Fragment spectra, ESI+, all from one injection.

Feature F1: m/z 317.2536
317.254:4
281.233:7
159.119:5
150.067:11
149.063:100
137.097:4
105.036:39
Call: Ranked ion formulas (unconfirmed): C18H37O2S+, score 0.54. If right, neutral C18H36O2S, [M+H]+. Assuming C18H37O2S+: fragment formulas: 281.233 C18H33S+, 159.119 C9H19S+, 149.063 C6H13O2S+, 137.097 C9H13O+, 105.036 C4H9OS+. tR 278 s.

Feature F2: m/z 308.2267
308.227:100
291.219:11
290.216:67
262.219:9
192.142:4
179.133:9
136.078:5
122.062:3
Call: Losses from the precursor: H2O to 290.216, CH2O2 to 262.219. Ranked ion formulas (unconfirmed): C15H34NO3S+, score 0.09. tR 255 s.

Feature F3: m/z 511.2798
413.311:13
396.304:31
395.300:100 C24H43O2S+
352.171:12
351.167:54
255.214:22 C16H31S+
254.202:19
253.198:90 C16H29S+
239.182:32
225.167:12
213.166:15
211.151:40
199.150:19
197.135:21
185.134:19
183.119:25
173.134:14 C13H17+
171.119:15 C10H19S+
169.103:8
161.135:12 C9H21S+
159.119:43 C9H19S+
158.107:9
157.104:72 C9H17S+
155.087:14 C12H11+
147.118:24 C11H15+
145.103:47
143.088:17 C8H15S+
135.119:11 C10H15+
133.103:55 C10H13+
131.088:27 C7H15S+
121.102:15 C9H13+
119.086:13 C9H11+
109.102:15 C8H13+
107.087:19 C8H11+
95.086:15 C7H11+
81.071:9 C6H9+
Call: C27H43O7S+; most likely C27H42O7S as [M+H]+. No structure assigned. Likely class: Steroids and steroid derivatives. Estimated probability 0.75. tR 269 s.

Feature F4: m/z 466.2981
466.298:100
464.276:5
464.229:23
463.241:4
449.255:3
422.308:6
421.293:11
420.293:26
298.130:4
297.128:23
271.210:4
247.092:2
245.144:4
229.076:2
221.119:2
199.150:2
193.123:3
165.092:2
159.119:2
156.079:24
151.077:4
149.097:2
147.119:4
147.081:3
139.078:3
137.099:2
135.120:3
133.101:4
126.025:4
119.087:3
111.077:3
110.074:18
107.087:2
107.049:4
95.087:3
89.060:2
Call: Losses from the precursor: CO2 to 422.308, CH2O2 to 420.293. Fragments with one fitting formula: 107.087 C8H11+, 95.087 C7H11+, 89.060 C4H9O2+. tR 253 s.

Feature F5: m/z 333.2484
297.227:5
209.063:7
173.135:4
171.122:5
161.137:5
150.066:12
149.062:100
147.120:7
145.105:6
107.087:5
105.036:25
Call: Ranked ion formulas (unconfirmed): C18H37O3S+, score 0.67. If right, neutral C18H36O3S, [M+H]+. Assuming C18H37O3S+: peaks explained: 297.227 C18H33OS+, 173.135 C10H21S+, 171.122 C10H19S+, 161.137 C9H21S+, 149.062 C6H13O2S+, 147.120 C8H19S+, 145.105 C8H17S+, 107.087 C8H11+, 105.036 C4H9OS+. tR 274 s.

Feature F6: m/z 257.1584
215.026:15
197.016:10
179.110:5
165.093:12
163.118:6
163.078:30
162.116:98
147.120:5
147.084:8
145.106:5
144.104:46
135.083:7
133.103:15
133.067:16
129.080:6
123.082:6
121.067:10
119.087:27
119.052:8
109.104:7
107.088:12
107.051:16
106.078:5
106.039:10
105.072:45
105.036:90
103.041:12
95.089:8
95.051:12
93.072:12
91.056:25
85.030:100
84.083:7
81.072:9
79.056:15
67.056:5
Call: Fragments with one fitting formula: 123.082 C8H11O+, 95.051 C6H7O+, 93.072 C7H9+, 84.083 C5H10N+, 81.072 C6H9+, 79.056 C6H7+. tR 280 s.

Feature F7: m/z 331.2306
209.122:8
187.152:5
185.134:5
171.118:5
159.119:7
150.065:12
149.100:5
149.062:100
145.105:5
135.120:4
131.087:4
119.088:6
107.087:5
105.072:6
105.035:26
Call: Composition C21H31O3+; not identified further. A better scan would help confirm this. Some main peaks are unassigned, so the spectrum may be mixed. tR 264 s.

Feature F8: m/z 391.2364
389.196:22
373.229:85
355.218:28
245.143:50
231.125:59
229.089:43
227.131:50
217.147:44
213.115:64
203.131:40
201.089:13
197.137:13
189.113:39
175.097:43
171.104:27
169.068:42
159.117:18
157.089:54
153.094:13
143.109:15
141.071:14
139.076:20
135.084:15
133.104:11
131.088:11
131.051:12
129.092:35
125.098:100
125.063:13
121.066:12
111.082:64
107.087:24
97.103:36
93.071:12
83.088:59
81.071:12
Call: Tentative composition C19H35O8+. A better scan would help confirm this. tR 266 s.

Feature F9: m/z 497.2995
481.297:12
480.293:37
479.290:100
399.333:14
381.322:39 C24H45OS+
363.308:10
352.171:11
351.166:36 C19H27O4S+
307.244:12 C20H35S+
284.252:12
283.246:46 C18H35S+
261.114:53
256.219:14
255.214:41
254.205:11
253.198:50 C16H29S+
227.181:10
213.168:10 C13H25S+
199.150:12
173.135:12 C10H21S+
161.135:13 C9H21S+
159.118:40 C12H15+
158.108:10
157.104:20 C9H17S+
149.134:13 C11H17+
147.119:26
145.103:37
143.087:12
133.103:38
127.112:10 C8H15O+
123.119:15 C9H15+
121.101:15 C9H13+
109.103:16 C8H13+
107.086:12 C8H11+
99.082:16 C6H11O+
95.087:11 C7H11+
Call: Composition C27H45O6S+; not identified further. A better scan would help confirm this. Estimated probability 0.91. tR 268 s.

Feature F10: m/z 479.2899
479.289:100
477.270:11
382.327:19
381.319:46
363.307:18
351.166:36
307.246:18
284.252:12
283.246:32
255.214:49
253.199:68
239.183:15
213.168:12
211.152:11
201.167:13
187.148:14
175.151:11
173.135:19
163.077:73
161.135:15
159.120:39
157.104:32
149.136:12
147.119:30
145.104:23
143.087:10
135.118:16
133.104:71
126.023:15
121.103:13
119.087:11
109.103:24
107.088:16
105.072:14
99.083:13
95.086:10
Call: Fragments with one fitting formula: 135.118 C10H15+, 121.103 C9H13+, 109.103 C8H13+, 95.086 C7H11+. tR 268 s.

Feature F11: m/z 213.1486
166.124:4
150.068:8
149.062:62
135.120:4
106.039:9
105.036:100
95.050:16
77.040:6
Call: Tentative composition C12H21O3+. This spectrum alone may not be enough to confirm it. Some main peaks are unassigned, so the spectrum may be mixed. tR 263 s.

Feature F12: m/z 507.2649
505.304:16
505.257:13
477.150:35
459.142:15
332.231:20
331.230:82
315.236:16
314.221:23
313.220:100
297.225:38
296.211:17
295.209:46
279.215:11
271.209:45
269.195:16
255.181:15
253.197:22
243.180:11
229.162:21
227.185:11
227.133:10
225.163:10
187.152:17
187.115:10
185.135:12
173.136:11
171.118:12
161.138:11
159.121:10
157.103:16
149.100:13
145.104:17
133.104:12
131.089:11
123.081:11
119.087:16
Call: Tentative composition C27H39O9+. Another ion of the same compound would help confirm this. tR 265 s.

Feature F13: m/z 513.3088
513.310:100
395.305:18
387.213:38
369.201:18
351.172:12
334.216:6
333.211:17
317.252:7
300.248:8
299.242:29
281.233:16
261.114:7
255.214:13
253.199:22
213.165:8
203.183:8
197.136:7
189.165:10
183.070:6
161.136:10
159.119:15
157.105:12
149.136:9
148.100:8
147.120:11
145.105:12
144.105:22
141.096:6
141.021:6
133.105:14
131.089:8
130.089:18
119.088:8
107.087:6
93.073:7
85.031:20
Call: Fragments with one fitting formula: 107.087 C8H11+. tR 281 s.

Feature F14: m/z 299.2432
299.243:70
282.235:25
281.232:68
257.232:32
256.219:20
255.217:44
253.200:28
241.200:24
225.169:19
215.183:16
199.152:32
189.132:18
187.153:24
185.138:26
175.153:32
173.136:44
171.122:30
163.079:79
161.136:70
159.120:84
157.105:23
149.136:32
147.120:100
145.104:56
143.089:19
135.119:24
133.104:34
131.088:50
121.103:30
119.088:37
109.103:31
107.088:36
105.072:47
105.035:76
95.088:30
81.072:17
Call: Losses from the precursor: H2O to 281.232, C2H2O to 257.232, C2H6O to 253.200. Fragments with one fitting formula: 109.103 C8H13+. tR 277 s.

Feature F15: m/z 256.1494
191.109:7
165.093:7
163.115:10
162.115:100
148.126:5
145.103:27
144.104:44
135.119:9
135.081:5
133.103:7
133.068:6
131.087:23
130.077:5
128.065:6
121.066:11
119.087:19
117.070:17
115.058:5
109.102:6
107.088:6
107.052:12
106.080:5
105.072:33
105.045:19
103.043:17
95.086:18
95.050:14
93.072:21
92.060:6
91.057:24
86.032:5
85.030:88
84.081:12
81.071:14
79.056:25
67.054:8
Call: Fragments with one fitting formula: 135.119 C10H15+, 109.102 C8H13+, 95.086 C7H11+, 84.081 C5H10N+, 81.071 C6H9+. tR 264 s.

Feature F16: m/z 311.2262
223.182:6
209.120:10 C12H17O3+
189.127:5
179.109:5
165.131:4
163.114:9
159.119:5 C12H15+
157.104:5
151.113:7 C10H15O+
149.099:12
149.061:100 C9H9O2+
147.120:7
145.104:5
137.099:7
135.118:7 C10H15+
135.082:5 C9H11O+
131.089:5
127.114:7
125.099:15
125.061:15 C7H9O2+
123.082:8 C8H11O+
109.103:5 C8H13+
109.066:5 C7H9O+
107.087:8 C8H11+
105.073:4
105.035:41 C7H5O+
95.087:6 C7H11+
95.053:4
93.072:7 C7H9+
91.056:7 C7H7+
67.057:4
Call: Tentative composition C18H31O4+. Estimated probability 0.72. tR 263 s.

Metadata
Organism: Homo sapiens
Mass spectrometer: maXis
Study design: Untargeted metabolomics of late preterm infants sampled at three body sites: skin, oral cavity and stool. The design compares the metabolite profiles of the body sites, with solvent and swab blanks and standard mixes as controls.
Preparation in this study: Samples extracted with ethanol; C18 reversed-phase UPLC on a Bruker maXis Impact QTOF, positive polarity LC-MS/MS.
Material: feces
Method: C18 RP-UPLC maXis Impact positive mode
Clinical group: healthy late preterm infant
